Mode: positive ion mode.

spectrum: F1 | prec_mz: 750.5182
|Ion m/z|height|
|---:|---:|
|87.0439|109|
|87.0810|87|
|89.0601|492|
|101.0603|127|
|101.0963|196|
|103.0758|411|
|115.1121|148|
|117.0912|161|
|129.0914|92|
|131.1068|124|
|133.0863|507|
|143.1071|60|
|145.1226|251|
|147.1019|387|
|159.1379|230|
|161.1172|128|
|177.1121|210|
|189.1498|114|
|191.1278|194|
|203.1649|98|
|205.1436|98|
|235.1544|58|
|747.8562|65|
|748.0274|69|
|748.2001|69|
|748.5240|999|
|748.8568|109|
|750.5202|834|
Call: Low-mass fragments fit 89.0601 C4H9O2+, 87.0439 C4H7O2+. Often a marker: 89.0601 (polyethylene glycol unit); isomers are possible. The spectrum may be mixed. tR 123 s. CE 20.

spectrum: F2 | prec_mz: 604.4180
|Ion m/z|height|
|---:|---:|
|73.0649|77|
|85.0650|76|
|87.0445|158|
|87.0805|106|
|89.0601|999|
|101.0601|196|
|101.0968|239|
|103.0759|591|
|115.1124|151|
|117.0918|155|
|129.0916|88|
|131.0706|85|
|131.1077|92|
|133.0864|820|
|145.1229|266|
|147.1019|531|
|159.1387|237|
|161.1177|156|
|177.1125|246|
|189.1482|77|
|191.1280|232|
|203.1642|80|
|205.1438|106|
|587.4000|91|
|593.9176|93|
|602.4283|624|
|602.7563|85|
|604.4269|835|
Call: Low-mass fragments fit 131.1077 C7H15O2+, 89.0601 C4H9O2+, 87.0445 C4H7O2+. Often a marker: 89.0601 (polyethylene glycol unit); isomers are possible. tR 126 s. CE 20.

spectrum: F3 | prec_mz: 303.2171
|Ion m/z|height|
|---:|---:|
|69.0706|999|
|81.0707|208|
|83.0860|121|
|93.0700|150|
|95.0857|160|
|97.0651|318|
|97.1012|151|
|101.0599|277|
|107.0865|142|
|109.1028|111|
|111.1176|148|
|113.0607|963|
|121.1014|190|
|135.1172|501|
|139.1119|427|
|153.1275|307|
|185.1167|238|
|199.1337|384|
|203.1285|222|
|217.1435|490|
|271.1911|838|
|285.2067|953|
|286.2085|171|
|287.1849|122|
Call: C16H31O5+; most likely C16H30O5 as [M+H]+. No structure assigned. tR 128 s. CE 20.
Assigned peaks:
  69.0706: C5H9+
  81.0707: C6H9+
  83.0860: C6H11+
  93.0700: C7H9+
  95.0857: C7H11+
  97.0651: C6H9O+
  97.1012: C7H13+
  101.0599: C5H9O2+
  107.0865: C8H11+
  111.1176: C8H15+
  113.0607: C6H9O2+
  121.1014: C9H13+
  135.1172: C10H15+
  139.1119: C9H15O+
  153.1275: C10H17O+
  185.1167: C10H17O3+
  199.1337: C11H19O3+
  203.1285: C10H19O4+
  217.1435: C11H21O4+ (loss of C5H10O)
  271.1911: C15H27O4+ (loss of CH4O)
  285.2067: C16H29O4+ (loss of H2O)
  287.1849: C15H27O5+ (loss of CH4)
Chance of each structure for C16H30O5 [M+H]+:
  CC(C)(CO)COC(=O)CCCCCCCCCC(=O)O (in silico) 19%
  none of these 81%

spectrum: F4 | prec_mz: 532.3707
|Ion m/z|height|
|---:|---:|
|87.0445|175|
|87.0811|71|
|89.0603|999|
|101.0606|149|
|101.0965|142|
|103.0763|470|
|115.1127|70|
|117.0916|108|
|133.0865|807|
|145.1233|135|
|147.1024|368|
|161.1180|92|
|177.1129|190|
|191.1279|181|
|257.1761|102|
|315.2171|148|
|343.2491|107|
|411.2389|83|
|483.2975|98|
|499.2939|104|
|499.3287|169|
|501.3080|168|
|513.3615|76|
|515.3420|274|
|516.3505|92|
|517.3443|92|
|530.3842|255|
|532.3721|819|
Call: C24H54NO11+; most likely C24H50O11 as [M+NH4]+. No structure assigned. Likely class: Organooxygen compounds. A better scan would help confirm this. tR 128 s. CE 20.
Assigned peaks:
  87.0445: C4H7O2+
  87.0811: C5H11O+
  89.0603: C4H9O2+
  101.0606: C5H9O2+
  101.0965: C6H13O+
  103.0763: C5H11O2+
  115.1127: C7H15O+
  117.0916: C6H13O2+
  133.0865: C6H13O3+
  145.1233: C8H17O2+
  147.1024: C7H15O3+
  161.1180: C8H17O3+
  177.1129: C8H17O4+
  191.1279: C9H19O4+
  257.1761: C14H25O4+
  515.3420: C24H51O11+ (loss of NH3)
  532.3721: C24H54NO11+ precursor
Chance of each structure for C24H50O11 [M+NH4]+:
  COCCOCCOCCOCCOCCOCCOCCOCCOCCOCCOC(C)C 10%
  none of these 90%

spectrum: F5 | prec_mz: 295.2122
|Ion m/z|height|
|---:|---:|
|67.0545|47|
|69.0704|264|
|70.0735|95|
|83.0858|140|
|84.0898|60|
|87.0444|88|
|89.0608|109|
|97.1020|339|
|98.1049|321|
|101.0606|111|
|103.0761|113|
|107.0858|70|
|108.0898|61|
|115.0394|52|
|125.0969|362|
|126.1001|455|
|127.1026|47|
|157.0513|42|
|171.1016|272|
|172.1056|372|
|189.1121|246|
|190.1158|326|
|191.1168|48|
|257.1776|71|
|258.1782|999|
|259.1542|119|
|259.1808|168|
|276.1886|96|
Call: Low-mass fragments fit 89.0608 C4H9O2+, 87.0444 C4H7O2+, 83.0858 C6H11+, 69.0704 C5H9+. tR 131 s. CE 20.

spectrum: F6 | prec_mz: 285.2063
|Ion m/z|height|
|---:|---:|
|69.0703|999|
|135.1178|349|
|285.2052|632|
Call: C16H29O4+; most likely C16H30O5 as [M+H-H2O]+. No structure assigned. Another ion of the same compound would help confirm this. tR 132 s. CE 20.
Assigned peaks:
  69.0703: C5H9+
  135.1178: C10H15+
  285.2052: C16H29O4+ precursor

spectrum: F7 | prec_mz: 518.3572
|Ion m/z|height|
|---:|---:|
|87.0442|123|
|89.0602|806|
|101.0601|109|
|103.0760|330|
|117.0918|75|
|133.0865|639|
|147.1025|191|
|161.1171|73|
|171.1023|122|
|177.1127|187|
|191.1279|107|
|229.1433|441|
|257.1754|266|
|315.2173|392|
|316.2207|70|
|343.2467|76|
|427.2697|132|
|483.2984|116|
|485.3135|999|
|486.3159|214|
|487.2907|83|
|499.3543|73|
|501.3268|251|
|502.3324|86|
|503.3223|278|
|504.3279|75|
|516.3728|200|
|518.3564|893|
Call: Low-mass fragments fit 89.0602 C4H9O2+, 87.0442 C4H7O2+. Often a marker: 89.0602 (polyethylene glycol unit); isomers are possible. tR 136 s. CE 20.

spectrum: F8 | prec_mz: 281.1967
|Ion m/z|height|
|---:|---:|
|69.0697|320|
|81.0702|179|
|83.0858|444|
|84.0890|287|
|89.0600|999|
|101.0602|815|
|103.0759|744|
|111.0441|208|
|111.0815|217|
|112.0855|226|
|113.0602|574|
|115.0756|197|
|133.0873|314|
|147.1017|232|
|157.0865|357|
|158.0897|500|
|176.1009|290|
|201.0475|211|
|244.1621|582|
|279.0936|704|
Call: C13H29O6+; most likely C13H28O6 as [M+H]+. No structure assigned. Likely class: Organooxygen compounds. Another ion of the same compound would help confirm this. tR 137 s. CE 20.
Assigned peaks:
  69.0697: C5H9+
  81.0702: C6H9+
  83.0858: C6H11+
  89.0600: C4H9O2+
  101.0602: C5H9O2+
  103.0759: C5H11O2+
  111.0441: C6H7O2+
  111.0815: C7H11O+
  113.0602: C6H9O2+
  115.0756: C6H11O2+
  133.0873: C6H13O3+
  147.1017: C7H15O3+

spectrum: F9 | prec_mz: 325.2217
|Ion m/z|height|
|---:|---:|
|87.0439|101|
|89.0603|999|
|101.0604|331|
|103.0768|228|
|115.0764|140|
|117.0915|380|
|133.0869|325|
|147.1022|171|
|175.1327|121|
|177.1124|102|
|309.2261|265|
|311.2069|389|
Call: C15H33O7+; most likely C15H32O7 as [M+H]+. No structure assigned. tR 137 s. CE 20.
Assigned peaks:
  87.0439: C4H7O2+
  89.0603: C4H9O2+
  101.0604: C5H9O2+
  103.0768: C5H11O2+
  115.0764: C6H11O2+
  117.0915: C6H13O2+
  133.0869: C6H13O3+
  147.1022: C7H15O3+
  175.1327: C9H19O3+
  177.1124: C8H17O4+
  311.2069: C14H31O7+ (loss of CH2)

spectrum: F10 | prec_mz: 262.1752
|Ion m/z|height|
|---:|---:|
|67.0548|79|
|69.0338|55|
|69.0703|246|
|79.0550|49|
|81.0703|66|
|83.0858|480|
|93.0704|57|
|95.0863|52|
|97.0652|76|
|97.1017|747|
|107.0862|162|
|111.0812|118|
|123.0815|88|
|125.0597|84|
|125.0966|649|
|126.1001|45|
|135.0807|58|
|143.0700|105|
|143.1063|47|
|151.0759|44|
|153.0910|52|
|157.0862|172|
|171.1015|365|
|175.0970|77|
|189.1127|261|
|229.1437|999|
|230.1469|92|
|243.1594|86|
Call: Formula candidates: C11H24N3O4+ 0.64. Top candidate: [M+H]+ of C11H23N3O4. Assuming C11H24N3O4+: main product ions: 189.1127 C9H17O4+, 175.0970 C8H15O4+, 171.1015 C9H15O3+, 157.0862 C8H13O3+, 153.0910 C9H13O2+, 151.0759 C9H11O2+, 143.1063 C8H15O2+, 143.0700 C7H11O3+, 135.0807 C9H11O+, 125.0966 C8H13O+, 125.0597 C7H9O2+, 123.0815 C8H11O+, 111.0812 C7H11O+, 107.0862 C8H11+, 97.1017 C7H13+, 97.0652 C6H9O+, 95.0863 C7H11+, 93.0704 C7H9+, 83.0858 C6H11+, 81.0703 C6H9+, 79.0550 C6H7+, 69.0703 C5H9+, 69.0338 C4H5O+, 67.0548 C5H7+. tR 137 s. CE 20.

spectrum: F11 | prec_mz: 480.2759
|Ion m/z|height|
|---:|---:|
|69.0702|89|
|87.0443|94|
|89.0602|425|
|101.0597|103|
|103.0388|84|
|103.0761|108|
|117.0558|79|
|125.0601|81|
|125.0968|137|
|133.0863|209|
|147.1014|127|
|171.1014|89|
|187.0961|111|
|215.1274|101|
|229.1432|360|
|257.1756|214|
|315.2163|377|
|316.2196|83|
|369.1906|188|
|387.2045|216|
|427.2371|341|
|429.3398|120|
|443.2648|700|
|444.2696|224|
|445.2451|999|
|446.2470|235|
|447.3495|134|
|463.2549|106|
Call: Low-mass fragments fit 103.0388 C4H7O3+, 89.0602 C4H9O2+, 87.0443 C4H7O2+, 69.0702 C5H9+. Often a marker: 89.0602 (polyethylene glycol unit); isomers are possible. The spectrum may be mixed. tR 139 s. CE 20.

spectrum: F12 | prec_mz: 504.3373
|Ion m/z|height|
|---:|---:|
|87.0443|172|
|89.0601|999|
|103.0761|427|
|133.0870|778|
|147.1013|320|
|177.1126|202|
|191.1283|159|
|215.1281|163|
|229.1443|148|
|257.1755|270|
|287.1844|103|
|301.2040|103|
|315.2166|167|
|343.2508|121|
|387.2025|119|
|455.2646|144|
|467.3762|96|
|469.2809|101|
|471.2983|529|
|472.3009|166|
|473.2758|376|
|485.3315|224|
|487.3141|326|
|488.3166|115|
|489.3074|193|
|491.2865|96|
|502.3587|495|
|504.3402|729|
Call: Ion formula probably C22H50NO11+. The call may need more than this one scan. tR 141 s. CE 20.
Assigned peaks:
  87.0443: C4H7O2+
  89.0601: C4H9O2+
  103.0761: C5H11O2+
  133.0870: C6H13O3+
  147.1013: C7H15O3+
  177.1126: C8H17O4+
  191.1283: C9H19O4+
  215.1281: C11H19O4+
  229.1443: C12H21O4+
  257.1755: C14H25O4+
  343.2508: C19H35O5+
  487.3141: C22H47O11+ (loss of NH3)
  504.3402: C22H50NO11+ precursor

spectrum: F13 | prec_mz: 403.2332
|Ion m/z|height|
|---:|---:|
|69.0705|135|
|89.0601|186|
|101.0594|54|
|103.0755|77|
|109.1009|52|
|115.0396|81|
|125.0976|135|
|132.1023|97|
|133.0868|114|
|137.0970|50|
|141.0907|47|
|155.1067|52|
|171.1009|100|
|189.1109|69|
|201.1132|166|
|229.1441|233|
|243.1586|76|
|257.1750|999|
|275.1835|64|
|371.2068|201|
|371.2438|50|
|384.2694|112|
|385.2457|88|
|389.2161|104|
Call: Ion formula probably C20H35O8+. tR 142 s. CE 20.
Assigned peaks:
  69.0705: C5H9+
  89.0601: C4H9O2+
  101.0594: C5H9O2+
  103.0755: C5H11O2+
  109.1009: C8H13+
  115.0396: C5H7O3+
  125.0976: C8H13O+
  133.0868: C6H13O3+
  137.0970: C9H13O+
  141.0907: C8H13O2+
  155.1067: C9H15O2+
  171.1009: C9H15O3+
  201.1132: C10H17O4+
  229.1441: C12H21O4+
  243.1586: C13H23O4+
  257.1750: C14H25O4+
  371.2068: C19H31O7+ (loss of CH4O)
  389.2161: C19H33O8+ (loss of CH2)
Chance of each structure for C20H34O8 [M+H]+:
  CC(C)(COC(=O)CCCCCCCC(=O)O)COC(=O)CCCCC(=O)O (in silico) 12%
  none of these 88%

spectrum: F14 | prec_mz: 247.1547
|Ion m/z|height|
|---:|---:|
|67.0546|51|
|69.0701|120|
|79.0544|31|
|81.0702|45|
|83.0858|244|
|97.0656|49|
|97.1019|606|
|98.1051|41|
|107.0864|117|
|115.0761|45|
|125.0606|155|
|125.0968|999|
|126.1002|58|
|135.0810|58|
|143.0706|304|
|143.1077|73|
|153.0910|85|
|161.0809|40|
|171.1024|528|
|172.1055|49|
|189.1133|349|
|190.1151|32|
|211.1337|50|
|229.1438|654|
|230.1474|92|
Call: [M+H]+ of C12H22O5; best candidate, uncertain: 9-(3-hydroxypropoxy)-9-oxononanoic acid, O=C(O)CCCCCCCC(=O)OCCCO. tR 142 s. CE 20.
Assigned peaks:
  67.0546: C5H7+
  69.0701: C5H9+
  81.0702: C6H9+
  83.0858: C6H11+
  97.0656: C6H9O+
  97.1019: C7H13+
  107.0864: C8H11+
  115.0761: C6H11O2+
  125.0606: C7H9O2+
  125.0968: C8H13O+
  135.0810: C9H11O+
  143.0706: C7H11O3+
  143.1077: C8H15O2+
  153.0910: C9H13O2+ (loss of C3H10O3)
  161.0809: C7H13O4+ (loss of C5H10O)
  171.1024: C9H15O3+ (loss of C3H8O2)
  189.1133: C9H17O4+ (loss of C3H6O)
  211.1337: C12H19O3+ (loss of 2 H2O)
  229.1438: C12H21O4+ (loss of H2O)
Chance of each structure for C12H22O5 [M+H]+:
  9-(3-hydroxypropoxy)-9-oxononanoic acid, O=C(O)CCCCCCCC(=O)OCCCO 66%
  9-(2-hydroxypropoxy)-9-oxononanoic acid, CC(O)COC(=O)CCCCCCCC(=O)O 5%
  none of these 29%

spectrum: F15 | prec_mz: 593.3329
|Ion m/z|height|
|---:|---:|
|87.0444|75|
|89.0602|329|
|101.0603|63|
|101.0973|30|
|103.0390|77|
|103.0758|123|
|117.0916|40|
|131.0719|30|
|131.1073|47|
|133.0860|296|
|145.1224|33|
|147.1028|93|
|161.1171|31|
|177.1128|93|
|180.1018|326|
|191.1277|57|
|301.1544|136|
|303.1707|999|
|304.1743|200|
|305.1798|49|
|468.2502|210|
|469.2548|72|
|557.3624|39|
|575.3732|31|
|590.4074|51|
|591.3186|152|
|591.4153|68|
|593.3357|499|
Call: C33H45N4O6+; most likely C33H44N4O6 as [M+H]+. No structure assigned. Likely class: Tetrapyrroles and derivatives. The spectrum may be mixed. tR 144 s. CE 20.
Assigned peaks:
  87.0444: C4H7O2+
  101.0603: C5H9O2+
  103.0390: C4H7O3+
  103.0758: C5H11O2+
  131.1073: C7H15O2+
  147.1028: C7H15O3+
  180.1018: C10H14NO2+
  191.1277: C9H19O4+
  301.1544: C17H21N2O3+
  303.1707: C17H23N2O3+
  468.2502: C26H34N3O5+
  593.3357: C33H45N4O6+ precursor
Chance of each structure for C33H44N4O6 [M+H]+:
  Urobilinogen, CCC1=C(C)C(Cc2[nH]c(Cc3[nH]c(CC4NC(=O)C(C)=C4CC)c(C)c3CCC(=O)O)c(CCC(=O)O)c2C)NC1=O 47%
  CCC1=C(C)C(Cc2[nH]c(Cc3[nH]c(CC4NC(=O)C(CC)=C4C)c(C)c3CCC(=O)O)c(CCC(=O)O)c2C)NC1=O 4%
  none of these 49%

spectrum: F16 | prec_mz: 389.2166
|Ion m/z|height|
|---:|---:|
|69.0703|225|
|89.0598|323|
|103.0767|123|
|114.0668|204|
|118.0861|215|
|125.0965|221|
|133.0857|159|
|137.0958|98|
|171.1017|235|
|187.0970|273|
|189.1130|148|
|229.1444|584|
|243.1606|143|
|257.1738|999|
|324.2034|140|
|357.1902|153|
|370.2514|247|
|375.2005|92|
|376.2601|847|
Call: Neutral losses: CH4O to 357.1902, C5H8O4 to 257.1738, C6H10O4 to 243.1606. Low-mass fragments fit 118.0861 C5H12NO2+, 103.0767 C5H11O2+, 89.0598 C4H9O2+, 69.0703 C5H9+. Often a marker: 89.0598 (polyethylene glycol unit); isomers are possible. tR 144 s. CE 20.

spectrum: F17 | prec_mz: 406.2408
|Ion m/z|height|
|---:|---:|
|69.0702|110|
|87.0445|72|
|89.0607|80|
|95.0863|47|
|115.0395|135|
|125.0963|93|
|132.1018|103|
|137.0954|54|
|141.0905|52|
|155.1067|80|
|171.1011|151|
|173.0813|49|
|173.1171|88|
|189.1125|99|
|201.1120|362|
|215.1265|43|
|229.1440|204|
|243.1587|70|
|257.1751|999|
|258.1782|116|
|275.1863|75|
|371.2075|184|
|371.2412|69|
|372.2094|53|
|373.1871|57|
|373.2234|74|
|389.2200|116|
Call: Ion formula probably C19H36NO8+. tR 144 s. CE 20.
Assigned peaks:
  69.0702: C5H9+
  87.0445: C4H7O2+
  89.0607: C4H9O2+
  95.0863: C7H11+
  115.0395: C5H7O3+
  125.0963: C8H13O+
  137.0954: C9H13O+
  141.0905: C8H13O2+
  155.1067: C9H15O2+
  171.1011: C9H15O3+
  173.0813: C8H13O4+
  173.1171: C9H17O3+
  189.1125: C9H17O4+
  201.1120: C10H17O4+
  229.1440: C12H21O4+
  243.1587: C13H23O4+
  257.1751: C14H25O4+
  275.1863: C14H27O5+
  371.2075: C19H31O7+ (loss of H2O + NH3)
  389.2200: C19H33O8+ (loss of NH3)
Chance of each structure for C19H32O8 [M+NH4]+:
  CC(C)(COC(=O)CCCCCCCC(=O)O)COC(=O)CCCC(=O)O (in silico) 20%
  none of these 80%

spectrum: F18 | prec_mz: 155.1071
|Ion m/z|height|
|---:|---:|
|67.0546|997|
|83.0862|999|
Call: The ion is C9H15O2+. tR 145 s. CE 20.
Assigned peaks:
  67.0546: C5H7+ (loss of C4H8O2)
  83.0862: C6H11+ (loss of C3H4O2)

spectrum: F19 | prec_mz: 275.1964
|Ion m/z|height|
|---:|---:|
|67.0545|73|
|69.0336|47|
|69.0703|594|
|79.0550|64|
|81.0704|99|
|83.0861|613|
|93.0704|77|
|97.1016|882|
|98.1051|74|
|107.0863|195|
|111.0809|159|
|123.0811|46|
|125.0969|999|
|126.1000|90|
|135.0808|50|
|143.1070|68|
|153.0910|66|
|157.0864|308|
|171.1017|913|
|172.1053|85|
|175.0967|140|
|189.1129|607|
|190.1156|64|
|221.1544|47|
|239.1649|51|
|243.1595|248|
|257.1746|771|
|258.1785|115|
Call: Formula candidates: C13H27N2O4+ 0.29. Low-mass fragments fit 97.1016 C7H13+, 83.0861 C6H11+, 81.0704 C6H9+, 69.0703 C5H9+, 67.0545 C5H7+. tR 146 s. CE 20.

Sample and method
Organism or sample type: Homo sapiens
Acquired on: Bruker Impact II QqTOF
This injection: method: HILIC; SeQuant ZIC-pHILIC Column; Bruker Impact II QqTOF; clinical group: decompensated NAFLD-related cirrhosis; material: serum; chromatography: HILIC; SeQuant ZIC-pHILIC Column
Title: Cirrhosis-related metabolomics study
